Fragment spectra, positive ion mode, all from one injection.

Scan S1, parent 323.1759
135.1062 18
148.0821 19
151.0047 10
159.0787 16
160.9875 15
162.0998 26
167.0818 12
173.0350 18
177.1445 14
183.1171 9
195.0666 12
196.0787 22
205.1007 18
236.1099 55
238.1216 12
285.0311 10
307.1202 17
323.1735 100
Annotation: Best ion formula, uncertain: C20H23N2O2+. This scan alone may not settle the call. Some main peaks are unassigned, so the spectrum may be mixed. RT 2.5 min.

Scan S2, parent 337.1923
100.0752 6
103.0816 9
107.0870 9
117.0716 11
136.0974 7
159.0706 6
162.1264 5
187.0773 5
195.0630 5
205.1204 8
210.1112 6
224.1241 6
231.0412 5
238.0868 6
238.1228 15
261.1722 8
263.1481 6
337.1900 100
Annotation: Best ion formula, uncertain: C21H25N2O2+. This scan alone may not settle the call. RT 2.1 min.

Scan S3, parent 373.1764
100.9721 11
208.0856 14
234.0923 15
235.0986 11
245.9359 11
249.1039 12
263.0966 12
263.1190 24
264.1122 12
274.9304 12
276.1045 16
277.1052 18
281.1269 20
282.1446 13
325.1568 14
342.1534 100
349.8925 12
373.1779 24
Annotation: Best ion formula, uncertain: C20H25N2O5+. This scan alone may not settle the call. RT 2.6 min.

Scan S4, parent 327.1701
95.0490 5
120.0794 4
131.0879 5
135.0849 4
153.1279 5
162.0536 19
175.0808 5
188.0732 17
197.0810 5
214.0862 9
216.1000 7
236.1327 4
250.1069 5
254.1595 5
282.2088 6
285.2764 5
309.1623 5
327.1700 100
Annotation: Likely formula C19H22N2O3 ([M+H]+, ion C19H23N2O3+). RT 2.9 min.

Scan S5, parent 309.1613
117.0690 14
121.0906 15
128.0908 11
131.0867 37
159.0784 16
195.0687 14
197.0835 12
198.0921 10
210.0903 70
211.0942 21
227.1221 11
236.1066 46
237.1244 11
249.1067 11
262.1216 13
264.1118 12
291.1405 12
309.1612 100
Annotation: Likely formula C19H20N2O2 ([M+H]+, ion C19H21N2O2+). This scan alone may not settle the call. (p = 0.77). RT 2.3 min.
Annotated peaks: m/z 309.1612 precursor; m/z 262.1216 C18H16NO+ (loss of CH5NO); m/z 236.1066 C16H14NO+ (loss of C3H7NO); m/z 210.0903 C14H12NO+ (loss of C5H9NO); m/z 198.0921 C13H12NO+ (loss of C6H9NO); m/z 197.0835 C13H11NO+•; m/z 195.0687 C13H9NO+•; m/z 131.0867 C10H11+ (loss of C9H10N2O2); m/z 117.0690 C9H9+ (loss of C10H12N2O2)

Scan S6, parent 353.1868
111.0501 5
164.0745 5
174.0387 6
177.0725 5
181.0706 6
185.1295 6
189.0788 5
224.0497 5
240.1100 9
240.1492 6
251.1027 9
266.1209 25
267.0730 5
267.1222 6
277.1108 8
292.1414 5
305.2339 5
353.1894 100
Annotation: Best ion formula, uncertain: C21H25N2O3+. This scan alone may not settle the call. RT 2.7 min.

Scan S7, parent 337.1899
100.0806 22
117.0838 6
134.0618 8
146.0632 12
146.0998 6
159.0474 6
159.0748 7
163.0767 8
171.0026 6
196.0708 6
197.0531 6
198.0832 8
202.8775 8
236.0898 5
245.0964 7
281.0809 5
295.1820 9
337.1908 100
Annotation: Best ion formula, uncertain: C21H25N2O2+. This scan alone may not settle the call. RT 2.1 min.

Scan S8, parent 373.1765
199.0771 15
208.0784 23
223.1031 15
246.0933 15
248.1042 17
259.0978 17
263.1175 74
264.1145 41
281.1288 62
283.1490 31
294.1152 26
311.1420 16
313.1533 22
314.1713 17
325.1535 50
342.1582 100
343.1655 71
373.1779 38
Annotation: Best ion formula, uncertain: C20H25N2O5+. (p = 0.58). RT 2.6 min.
Annotated peaks: m/z 373.1779 precursor; m/z 343.1655 C19H23N2O4+ (loss of CH2O); m/z 342.1582 C19H22N2O4+•; m/z 325.1535 C19H21N2O3+ (loss of CH4O2); m/z 313.1533 C18H21N2O3+ (loss of C2H4O2); m/z 281.1288 C17H17N2O2+ (loss of C3H8O3); m/z 264.1145 C18H16O2+•; m/z 263.1175 C17H15N2O+ (loss of C3H10O4); m/z 259.0978 C15H15O4+ (loss of C5H10N2O); m/z 248.1042 C14H16O4+•; m/z 246.0933 C17H12NO+ (loss of C3H13NO4); m/z 199.0771 C13H11O2+ (loss of C7H14N2O3)

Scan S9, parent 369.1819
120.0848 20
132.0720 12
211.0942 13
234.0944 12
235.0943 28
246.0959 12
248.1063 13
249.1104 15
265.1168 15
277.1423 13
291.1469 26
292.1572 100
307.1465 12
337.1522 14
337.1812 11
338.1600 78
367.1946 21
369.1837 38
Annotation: Best ion formula, uncertain: C21H25N2O4+. RT 2.7 min.

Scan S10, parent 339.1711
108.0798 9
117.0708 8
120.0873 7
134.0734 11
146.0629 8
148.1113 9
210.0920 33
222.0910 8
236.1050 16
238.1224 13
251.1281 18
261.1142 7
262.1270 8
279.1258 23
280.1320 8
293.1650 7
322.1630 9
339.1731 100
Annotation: Likely formula C20H22N2O3 ([M+H]+, ion C20H23N2O3+). (p = 0.81). RT 2.5 min.
Annotated peaks: m/z 339.1731 precursor; m/z 293.1650 C19H21N2O+ (loss of CH2O2); m/z 279.1258 C18H17NO2+•; m/z 261.1142 C18H15NO+•; m/z 238.1224 C16H16NO+ (loss of C4H7NO2); m/z 222.0910 C15H12NO+ (loss of C5H11NO2); m/z 210.0920 C14H12NO+ (loss of C6H11NO2); m/z 148.1113 C10H14N+ (loss of C10H9NO3); m/z 134.0734 C9H10O+•; m/z 117.0708 C9H9+; m/z 108.0798 C7H10N+

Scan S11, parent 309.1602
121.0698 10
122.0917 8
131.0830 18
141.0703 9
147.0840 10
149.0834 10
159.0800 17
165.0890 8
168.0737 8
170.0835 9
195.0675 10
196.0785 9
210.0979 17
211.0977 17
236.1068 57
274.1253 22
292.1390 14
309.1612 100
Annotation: Likely formula C19H20N2O2 ([M+H]+, ion C19H21N2O2+). RT 2.3 min.

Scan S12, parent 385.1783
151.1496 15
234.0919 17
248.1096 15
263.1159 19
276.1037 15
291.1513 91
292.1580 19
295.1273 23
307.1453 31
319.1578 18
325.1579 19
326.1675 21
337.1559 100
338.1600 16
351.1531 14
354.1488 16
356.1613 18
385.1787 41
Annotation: Best ion formula, uncertain: C21H25N2O5+. This scan alone may not settle the call. (p = 0.81). RT 3.0 min.
Annotated peaks: m/z 385.1787 precursor; m/z 337.1559 C20H21N2O3+ (loss of CH4O2); m/z 307.1453 C19H19N2O2+ (loss of C2H6O3); m/z 295.1273 C14H19N2O5+ (loss of C7H6); m/z 292.1580 C19H20N2O+•; m/z 291.1513 C19H19N2O+ (loss of C2H6O4); m/z 276.1037 C18H14NO2+ (loss of C3H11NO3); m/z 263.1159 C14H17NO4+•; m/z 234.0919 C16H12NO+ (loss of C5H13NO4)

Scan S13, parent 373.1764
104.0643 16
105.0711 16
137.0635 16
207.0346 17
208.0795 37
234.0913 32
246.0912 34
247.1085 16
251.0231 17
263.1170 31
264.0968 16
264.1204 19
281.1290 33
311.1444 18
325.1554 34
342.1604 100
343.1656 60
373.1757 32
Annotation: Likely formula C20H24N2O5 ([M+H]+, ion C20H25N2O5+). (p = 0.71). RT 2.6 min.
Annotated peaks: m/z 373.1757 precursor; m/z 343.1656 C19H23N2O4+ (loss of CH2O); m/z 342.1604 C19H22N2O4+•; m/z 325.1554 C19H21N2O3+ (loss of CH4O2); m/z 281.1290 C17H17N2O2+ (loss of C3H8O3); m/z 263.1170 C17H15N2O+ (loss of C3H10O4); m/z 247.1085 C13H15N2O3+ (loss of C7H10O2); m/z 246.0912 C17H12NO+ (loss of C3H13NO4); m/z 105.0711 C8H9+

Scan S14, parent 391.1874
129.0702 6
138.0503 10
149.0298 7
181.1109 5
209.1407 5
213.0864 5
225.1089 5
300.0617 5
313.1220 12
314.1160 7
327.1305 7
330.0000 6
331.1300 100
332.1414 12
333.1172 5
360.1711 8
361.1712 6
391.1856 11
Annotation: Likely formula C20H26N2O6 ([M+H]+, ion C20H27N2O6+). This scan alone may not settle the call. (p = 0.81). RT 2.9 min.
Annotated peaks: m/z 391.1856 precursor; m/z 331.1300 C17H19N2O5+ (loss of C3H8O); m/z 225.1089 C7H17N2O6+ (loss of C13H10); m/z 213.0864 C9H13N2O4+ (loss of C11H14O2); m/z 129.0702 C10H9+

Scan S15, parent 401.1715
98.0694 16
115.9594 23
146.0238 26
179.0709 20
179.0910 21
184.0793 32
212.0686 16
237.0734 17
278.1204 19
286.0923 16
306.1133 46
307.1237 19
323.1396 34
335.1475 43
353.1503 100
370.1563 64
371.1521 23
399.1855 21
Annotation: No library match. No formula scored well. RT 2.9 min.

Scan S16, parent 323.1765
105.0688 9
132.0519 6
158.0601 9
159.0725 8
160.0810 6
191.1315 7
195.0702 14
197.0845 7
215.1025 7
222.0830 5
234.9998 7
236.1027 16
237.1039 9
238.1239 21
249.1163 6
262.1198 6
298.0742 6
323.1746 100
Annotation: Best ion formula, uncertain: C20H23N2O2+. This scan alone may not settle the call. RT 2.2 min.

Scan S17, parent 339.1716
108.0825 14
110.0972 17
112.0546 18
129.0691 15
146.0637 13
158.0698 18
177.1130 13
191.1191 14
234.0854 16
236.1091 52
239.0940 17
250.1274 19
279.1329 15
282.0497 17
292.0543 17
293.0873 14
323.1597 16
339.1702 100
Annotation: Best ion formula, uncertain: C20H23N2O3+. RT 2.4 min.

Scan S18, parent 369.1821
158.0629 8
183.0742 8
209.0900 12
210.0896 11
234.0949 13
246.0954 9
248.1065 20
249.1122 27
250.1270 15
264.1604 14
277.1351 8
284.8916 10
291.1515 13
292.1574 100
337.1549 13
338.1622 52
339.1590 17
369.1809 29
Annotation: Likely formula C21H24N2O4 ([M+H]+, ion C21H25N2O4+). This scan alone may not settle the call. (p = 0.72). RT 2.7 min.
Annotated peaks: m/z 369.1809 precursor; m/z 338.1622 C20H22N2O3+•; m/z 337.1549 C20H21N2O3+ (loss of CH4O); m/z 292.1574 C19H20N2O+•; m/z 291.1515 C19H19N2O+ (loss of C2H6O3); m/z 277.1351 C18H17N2O+ (loss of C3H8O3); m/z 264.1604 C15H22NO3+ (loss of C6H3NO); m/z 249.1122 C14H17O4+ (loss of C7H8N2); m/z 248.1065 C17H14NO+ (loss of C4H11NO3); m/z 210.0896 C11H14O4+•

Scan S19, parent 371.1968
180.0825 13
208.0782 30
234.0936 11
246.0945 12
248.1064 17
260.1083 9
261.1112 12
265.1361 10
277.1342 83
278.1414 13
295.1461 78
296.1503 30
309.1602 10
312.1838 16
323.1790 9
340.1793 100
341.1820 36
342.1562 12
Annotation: [M+H]+ of C21H26N2O4; a weak lead is CON1C(=O)C2(c3ccccc31)C1CC3C(CO1)C1C2C3(C(C)O)CN1C or something close to it. Likely class: Gelsemium alkaloids. (p = 0.51). RT 2.9 min.
Annotated peaks: m/z 342.1562 C19H22N2O4+•; m/z 340.1793 C20H24N2O3+•; m/z 312.1838 C19H24N2O2+•; m/z 309.1602 C19H21N2O2+ (loss of C2H6O2); m/z 295.1461 C18H19N2O2+ (loss of C3H8O2); m/z 278.1414 C18H18N2O+•; m/z 277.1342 C18H17N2O+ (loss of C3H10O3); m/z 261.1112 C15H17O4+ (loss of C6H10N2); m/z 260.1083 C18H14NO+ (loss of C3H13NO3); m/z 248.1064 C14H16O4+•
Structure candidates for C21H26N2O4 [M+H]+, most likely first: CON1C(=O)C2(c3ccccc31)C1CC3C(CO1)C1C2C3(C(C)O)CN1C, p=0.35; not listed, p=0.65

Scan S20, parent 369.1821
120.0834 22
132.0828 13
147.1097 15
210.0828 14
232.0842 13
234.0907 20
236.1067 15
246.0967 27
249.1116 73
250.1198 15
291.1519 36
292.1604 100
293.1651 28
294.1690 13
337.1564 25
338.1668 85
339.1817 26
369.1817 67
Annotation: Best ion formula, uncertain: C21H25N2O4+. This scan alone may not settle the call. Some main peaks are unassigned, so the spectrum may be mixed. RT 2.8 min.

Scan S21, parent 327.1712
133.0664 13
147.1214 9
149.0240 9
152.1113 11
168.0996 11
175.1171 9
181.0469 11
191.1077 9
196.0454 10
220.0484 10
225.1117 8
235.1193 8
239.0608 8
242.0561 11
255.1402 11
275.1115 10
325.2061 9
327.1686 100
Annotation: Best ion formula, uncertain: C19H23N2O3+. This scan alone may not settle the call. RT 2.9 min.

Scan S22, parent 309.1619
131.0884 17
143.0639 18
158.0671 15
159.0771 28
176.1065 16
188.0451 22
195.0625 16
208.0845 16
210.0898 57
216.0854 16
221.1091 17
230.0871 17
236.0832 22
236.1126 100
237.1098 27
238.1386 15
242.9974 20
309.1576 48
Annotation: Best ion formula, uncertain: C19H21N2O2+. This scan alone may not settle the call. Some main peaks are unassigned, so the spectrum may be mixed. RT 2.2 min.

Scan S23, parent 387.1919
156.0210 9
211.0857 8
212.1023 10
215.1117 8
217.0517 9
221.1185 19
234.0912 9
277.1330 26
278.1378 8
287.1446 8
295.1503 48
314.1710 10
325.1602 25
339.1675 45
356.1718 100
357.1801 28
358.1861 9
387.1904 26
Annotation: Likely formula C21H26N2O5 ([M+H]+, ion C21H27N2O5+). Likely class: Gelsemium alkaloids. (p = 0.74). RT 2.5 min.
Annotated peaks: m/z 387.1904 precursor; m/z 357.1801 C20H25N2O4+ (loss of CH2O); m/z 356.1718 C20H24N2O4+•; m/z 277.1330 C18H17N2O+ (loss of C3H10O4); m/z 221.1185 C13H17O3+ (loss of C8H10N2O2); m/z 211.0857 C13H11N2O+ (loss of C8H16O4)

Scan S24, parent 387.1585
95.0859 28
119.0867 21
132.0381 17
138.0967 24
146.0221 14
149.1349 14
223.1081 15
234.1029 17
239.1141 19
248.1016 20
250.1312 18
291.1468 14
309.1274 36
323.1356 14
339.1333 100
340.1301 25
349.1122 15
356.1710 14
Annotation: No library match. No formula scored well. Low-mass fragments fit 119.0867 C9H11+, 95.0859 C7H11+. RT 2.8 min.

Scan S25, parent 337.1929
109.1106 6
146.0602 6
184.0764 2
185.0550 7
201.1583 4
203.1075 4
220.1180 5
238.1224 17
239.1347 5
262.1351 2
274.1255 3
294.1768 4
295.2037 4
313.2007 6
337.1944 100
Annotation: Best ion formula, uncertain: C21H25N2O2+. This scan alone may not settle the call. RT 2.1 min.

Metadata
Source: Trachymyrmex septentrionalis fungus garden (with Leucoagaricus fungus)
Acquired on: maXis
Sample metadata: setting: North Carolina (colony collection site); method: UPLC C18 reversed phase, maXis Q-TOF, ESI positive; material: fungus garden; health: healthy; extract: dichloromethane-methanol 2:1; latitude and longitude as deposited: 34.68 N, 78.60 W
Title: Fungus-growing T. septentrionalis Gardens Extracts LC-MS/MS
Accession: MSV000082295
